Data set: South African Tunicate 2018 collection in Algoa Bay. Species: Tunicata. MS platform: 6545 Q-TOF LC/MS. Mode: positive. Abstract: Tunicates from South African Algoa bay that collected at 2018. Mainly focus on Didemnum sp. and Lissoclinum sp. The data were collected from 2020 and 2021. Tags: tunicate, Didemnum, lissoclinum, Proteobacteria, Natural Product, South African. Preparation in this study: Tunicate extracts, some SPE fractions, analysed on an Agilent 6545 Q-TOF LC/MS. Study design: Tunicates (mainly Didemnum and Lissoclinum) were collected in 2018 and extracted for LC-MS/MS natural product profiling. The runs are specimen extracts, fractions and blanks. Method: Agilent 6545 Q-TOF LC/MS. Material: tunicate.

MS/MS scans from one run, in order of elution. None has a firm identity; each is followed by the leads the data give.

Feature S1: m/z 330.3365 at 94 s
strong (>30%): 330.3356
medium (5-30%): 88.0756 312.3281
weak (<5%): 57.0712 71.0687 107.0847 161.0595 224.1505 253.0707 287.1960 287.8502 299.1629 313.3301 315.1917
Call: Ion formula C20H44NO2+; adduct and structure open.

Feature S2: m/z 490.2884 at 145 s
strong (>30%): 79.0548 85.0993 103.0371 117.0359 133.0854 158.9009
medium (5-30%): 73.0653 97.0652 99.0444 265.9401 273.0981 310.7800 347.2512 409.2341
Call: By mass alone: 99.0444 C5H7O2+, 97.0652 C6H9O+, 79.0548 C6H7+, 73.0653 C4H9O+.

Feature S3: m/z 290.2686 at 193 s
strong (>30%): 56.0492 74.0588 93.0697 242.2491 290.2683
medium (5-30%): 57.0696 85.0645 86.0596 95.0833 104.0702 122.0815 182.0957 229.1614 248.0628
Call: Tentative composition C16H36NO3+. A better scan would help confirm this.

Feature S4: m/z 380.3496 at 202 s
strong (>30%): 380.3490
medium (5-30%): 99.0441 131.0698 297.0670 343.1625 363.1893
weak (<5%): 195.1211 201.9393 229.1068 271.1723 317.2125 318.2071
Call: Tentative composition C22H47NNaO2+. Another ion of the same compound would help confirm this.

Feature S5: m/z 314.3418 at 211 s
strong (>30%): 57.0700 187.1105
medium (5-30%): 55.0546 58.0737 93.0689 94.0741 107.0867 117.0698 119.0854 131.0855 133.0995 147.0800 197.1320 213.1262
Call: Tentative composition C20H44NO+.

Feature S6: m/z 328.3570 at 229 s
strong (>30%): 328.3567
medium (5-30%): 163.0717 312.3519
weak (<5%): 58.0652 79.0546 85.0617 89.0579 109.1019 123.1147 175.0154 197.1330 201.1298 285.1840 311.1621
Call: By mass alone: 109.1019 C8H13+, 79.0546 C6H7+, 58.0652 C3H8N+.

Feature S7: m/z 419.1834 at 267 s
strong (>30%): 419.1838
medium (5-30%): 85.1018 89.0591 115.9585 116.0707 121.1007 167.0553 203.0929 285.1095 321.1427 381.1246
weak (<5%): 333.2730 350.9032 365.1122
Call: By mass alone: 121.1007 C9H13+, 116.0707 C5H10NO2+, 89.0591 C4H9O2+, 85.1018 C6H13+. Often a marker: 89.0591 (polyethylene glycol unit); isomers are possible.

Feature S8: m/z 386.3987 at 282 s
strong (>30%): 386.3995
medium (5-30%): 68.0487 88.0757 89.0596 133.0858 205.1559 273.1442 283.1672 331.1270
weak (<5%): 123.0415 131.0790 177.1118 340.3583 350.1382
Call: Tentative composition C24H52NO2+. A better scan would help confirm this.

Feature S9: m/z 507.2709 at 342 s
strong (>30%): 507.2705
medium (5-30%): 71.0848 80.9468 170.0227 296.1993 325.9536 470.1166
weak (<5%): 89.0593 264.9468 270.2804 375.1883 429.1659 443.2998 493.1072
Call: Ion formula C29H40NaO6+; adduct and structure open. Another ion of the same compound would help confirm this.

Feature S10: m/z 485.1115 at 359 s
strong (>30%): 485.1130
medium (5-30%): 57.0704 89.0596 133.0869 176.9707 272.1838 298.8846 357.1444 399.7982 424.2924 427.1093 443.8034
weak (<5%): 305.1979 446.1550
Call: By mass alone: 89.0596 C4H9O2+, 57.0704 C4H9+. Often a marker: 89.0596 (polyethylene glycol unit); isomers are possible.

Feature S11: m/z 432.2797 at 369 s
strong (>30%): 89.0597 [C4H9O2+ (*CCOCCO)] 135.0807 [C9H11O+] 210.1837
medium (5-30%): 85.0265 91.0541 [C7H7+] 103.0392 [C4H7O3+] 119.0879 133.0868 298.8663 344.2208 355.2803 415.2436
weak (<5%): 89.1113 414.1252
Call: Likely Nonaethylene glycol, OCCOCCOCCOCCOCCOCCOCCOCCOCCO (C18H38O10, [M+NH4]+). A better scan would help confirm this. (p = 0.77).
Possible structures for C18H38O10 [M+NH4]+ (probability): 0.77 Nonaethylene glycol, OCCOCCOCCOCCOCCOCCOCCOCCOCCO | 0.23 not listed

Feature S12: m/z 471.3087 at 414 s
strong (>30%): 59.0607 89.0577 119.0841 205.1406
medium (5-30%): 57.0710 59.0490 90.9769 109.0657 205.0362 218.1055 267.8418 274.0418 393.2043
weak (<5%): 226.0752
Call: By mass alone: 59.0607 C2H7N2+, 59.0490 C3H7O+.

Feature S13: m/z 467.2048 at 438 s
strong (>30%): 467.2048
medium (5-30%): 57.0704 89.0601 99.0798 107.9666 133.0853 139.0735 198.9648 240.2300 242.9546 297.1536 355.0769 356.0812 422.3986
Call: Tentative composition C25H32NaO7+.

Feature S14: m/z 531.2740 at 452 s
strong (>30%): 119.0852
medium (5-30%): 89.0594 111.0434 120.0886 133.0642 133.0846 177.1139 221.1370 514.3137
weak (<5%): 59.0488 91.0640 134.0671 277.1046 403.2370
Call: By mass alone: 119.0852 C9H11+, 89.0594 C4H9O2+.

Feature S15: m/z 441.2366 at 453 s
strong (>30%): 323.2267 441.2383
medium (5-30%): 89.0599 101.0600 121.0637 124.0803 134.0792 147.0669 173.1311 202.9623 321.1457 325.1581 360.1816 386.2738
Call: By mass alone: 101.0600 C5H9O2+, 89.0599 C4H9O2+. Often a marker: 89.0599 (polyethylene glycol unit); isomers are possible.

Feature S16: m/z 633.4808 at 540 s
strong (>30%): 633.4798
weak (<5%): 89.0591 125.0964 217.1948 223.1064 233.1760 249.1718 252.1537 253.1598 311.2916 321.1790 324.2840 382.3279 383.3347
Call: By mass alone: 125.0964 C8H13O+, 89.0591 C4H9O2+. Often a marker: 89.0591 (polyethylene glycol unit); isomers are possible.

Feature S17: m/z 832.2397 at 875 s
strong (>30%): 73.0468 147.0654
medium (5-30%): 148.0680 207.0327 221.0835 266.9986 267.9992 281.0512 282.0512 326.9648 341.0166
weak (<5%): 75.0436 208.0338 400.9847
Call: Reads as siloxane background ion. (p = 0.95)

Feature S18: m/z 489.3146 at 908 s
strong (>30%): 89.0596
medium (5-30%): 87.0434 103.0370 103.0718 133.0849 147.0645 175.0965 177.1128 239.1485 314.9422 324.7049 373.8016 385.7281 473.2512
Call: By mass alone: 89.0596 C4H9O2+, 87.0434 C4H7O2+. Often a marker: 89.0596 (polyethylene glycol unit); isomers are possible.

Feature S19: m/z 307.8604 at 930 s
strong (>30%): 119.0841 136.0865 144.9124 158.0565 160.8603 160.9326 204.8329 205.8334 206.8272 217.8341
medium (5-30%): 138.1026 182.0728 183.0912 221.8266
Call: Reads as inorganic or metal-containing ion. (p = 0.65)
